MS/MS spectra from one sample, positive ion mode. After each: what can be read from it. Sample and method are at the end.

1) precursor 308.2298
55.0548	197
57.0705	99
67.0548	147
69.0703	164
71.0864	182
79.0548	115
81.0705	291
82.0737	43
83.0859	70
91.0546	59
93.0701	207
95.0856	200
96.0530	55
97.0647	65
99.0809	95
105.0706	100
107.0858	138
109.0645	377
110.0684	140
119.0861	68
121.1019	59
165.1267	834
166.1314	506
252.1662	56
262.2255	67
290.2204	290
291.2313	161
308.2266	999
Best ion formula, uncertain: C19H31O3+. What was isolated is the M+1 isotope of that ion. (p = 0.86).

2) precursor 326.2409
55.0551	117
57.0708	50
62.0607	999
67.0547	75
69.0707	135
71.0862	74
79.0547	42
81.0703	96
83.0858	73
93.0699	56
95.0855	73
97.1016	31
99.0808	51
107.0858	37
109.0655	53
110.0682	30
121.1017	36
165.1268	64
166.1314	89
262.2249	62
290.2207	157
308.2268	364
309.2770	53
Best ion formula, uncertain: C19H33O4+. What was isolated is the M+1 isotope of that ion.

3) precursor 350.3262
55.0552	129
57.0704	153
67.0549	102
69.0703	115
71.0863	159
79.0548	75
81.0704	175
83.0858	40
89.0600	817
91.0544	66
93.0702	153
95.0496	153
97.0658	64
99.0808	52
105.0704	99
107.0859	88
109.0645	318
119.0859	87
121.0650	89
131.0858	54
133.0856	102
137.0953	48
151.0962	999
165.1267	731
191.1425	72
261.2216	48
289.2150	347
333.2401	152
Best ion formula, uncertain: C19H44NO4+. (p = 0.66).
Possible structures for C19H40O4 [M+NH4]+ (probability): 2-[2-(2-tridecoxyethoxy)ethoxy]ethanol, CCCCCCCCCCCCCOCCOCCOCCO, p=0.39 | 2-[2-(2-tridecan-6-yloxyethoxy)ethoxy]ethanol, CCCCCCCC(CCCCC)OCCOCCOCCO, p=0.04 | 2-[2-(2-tridecan-5-yloxyethoxy)ethoxy]ethanol, CCCCCCCCC(CCCC)OCCOCCOCCO, p=0.04 | other, p=0.53
Annotated peaks: m/z 165.1267 C11H17O+ | m/z 151.0962 C6H15O4+ | m/z 137.0953 C9H13O+ | m/z 119.0859 C9H11+ | m/z 109.0645 C7H9O+ | m/z 107.0859 C8H11+ | m/z 105.0704 C8H9+ | m/z 99.0808 C6H11O+ | m/z 97.0658 C6H9O+ | m/z 95.0496 C6H7O+ | m/z 93.0702 C7H9+ | m/z 91.0544 C7H7+ | m/z 81.0704 C6H9+ | m/z 79.0548 C6H7+ | m/z 71.0863 C5H11+ | m/z 69.0703 C5H9+ | m/z 67.0549 C5H7+ | m/z 57.0704 C4H9+ | m/z 55.0552 C4H7+

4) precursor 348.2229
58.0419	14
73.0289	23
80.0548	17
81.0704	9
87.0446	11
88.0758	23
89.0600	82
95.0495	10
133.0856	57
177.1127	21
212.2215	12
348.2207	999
Small ions: 95.0495 C6H7O+, 89.0600 C4H9O2+, 88.0758 C4H10NO+, 87.0446 C4H7O2+, 81.0704 C6H9+, 73.0289 C3H5O2+. No formula scored well. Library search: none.

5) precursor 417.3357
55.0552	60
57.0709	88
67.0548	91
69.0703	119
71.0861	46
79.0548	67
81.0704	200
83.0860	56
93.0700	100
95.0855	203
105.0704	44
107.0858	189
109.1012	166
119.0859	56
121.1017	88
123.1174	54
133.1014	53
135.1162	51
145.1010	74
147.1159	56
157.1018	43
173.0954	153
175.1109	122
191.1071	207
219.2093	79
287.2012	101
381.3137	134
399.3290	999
Likely formula C27H44O3 ([M+H]+, ion C27H45O3+). Likely class: Steroids and steroid derivatives. (p = 0.75).
Possible structures for C27H44O3 [M+H]+ (probability): 3beta,26-dihydroxycholest-5-en-7-one, CC(CO)CCCC(C)C1CCC2C3C(=O)C=C4CC(O)CCC4(C)C3CCC12C, p=0.14 | 7-keto-25-hydroxycholesterol, CC(CCCC(C)(C)O)C1CCC2C3C(=O)C=C4CC(O)CCC4(C)C3CCC12C, p=0.04 | CC(CCC(C)(C)O)C1CCC2C3C(=O)C=C4CC(C)(O)CCC4(C)C3CCC12C, p=0.03 | other, p=0.79
Annotated peaks: m/z 287.2012 C19H27O2+ | m/z 191.1071 C12H15O2+ | m/z 173.0954 C12H13O+ | m/z 157.1018 C12H13+ | m/z 145.1010 C11H13+ | m/z 135.1162 C10H15+ | m/z 133.1014 C10H13+ | m/z 123.1174 C9H15+ | m/z 121.1017 C9H13+ | m/z 119.0859 C9H11+ | m/z 109.1012 C8H13+ | m/z 107.0858 C8H11+ | m/z 105.0704 C8H9+ | m/z 95.0855 C7H11+ | m/z 93.0700 C7H9+ | m/z 83.0860 C6H11+ | m/z 81.0704 C6H9+ | m/z 79.0548 C6H7+ | m/z 71.0861 C5H11+ | m/z 69.0703 C5H9+ | m/z 67.0548 C5H7+ | m/z 57.0709 C4H9+ | m/z 55.0552 C4H7+

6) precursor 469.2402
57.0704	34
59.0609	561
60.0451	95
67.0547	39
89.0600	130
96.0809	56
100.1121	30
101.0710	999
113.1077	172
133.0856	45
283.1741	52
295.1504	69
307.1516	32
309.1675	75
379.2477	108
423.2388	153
Best ion formula, uncertain: C22H38NaO9+. This spectrum alone may not be enough to confirm it. Some main peaks are unassigned, so the spectrum may be mixed.

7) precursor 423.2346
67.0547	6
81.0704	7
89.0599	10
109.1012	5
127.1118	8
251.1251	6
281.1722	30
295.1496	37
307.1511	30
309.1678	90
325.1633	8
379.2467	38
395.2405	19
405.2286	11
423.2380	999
Best ion formula, uncertain: C21H36NaO7+. (p = 0.79).
Annotated peaks: m/z 423.2380 precursor | m/z 395.2405 C20H36NaO6+ | m/z 379.2467 C20H36NaO5+ | m/z 325.1633 C15H26NaO6+ | m/z 309.1678 C15H26NaO5+ | m/z 307.1511 C15H24NaO5+ | m/z 281.1722 C14H26NaO4+ | m/z 251.1251 C12H20NaO4+ | m/z 127.1118 C8H15O+ | m/z 109.1012 C8H13+ | m/z 89.0599 C4H9O2+ | m/z 81.0704 C6H9+ | m/z 67.0547 C5H7+

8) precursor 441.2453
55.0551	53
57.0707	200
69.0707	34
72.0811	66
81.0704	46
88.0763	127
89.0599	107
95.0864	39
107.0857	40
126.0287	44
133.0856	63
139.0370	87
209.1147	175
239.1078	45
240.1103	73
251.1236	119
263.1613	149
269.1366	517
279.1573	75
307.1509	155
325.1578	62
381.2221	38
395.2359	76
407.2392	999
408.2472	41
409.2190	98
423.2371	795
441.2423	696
Small ions: 89.0599 C4H9O2+, 88.0763 C4H10NO+, 72.0811 C4H10N+, 57.0707 C4H9+. No formula scored well. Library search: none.
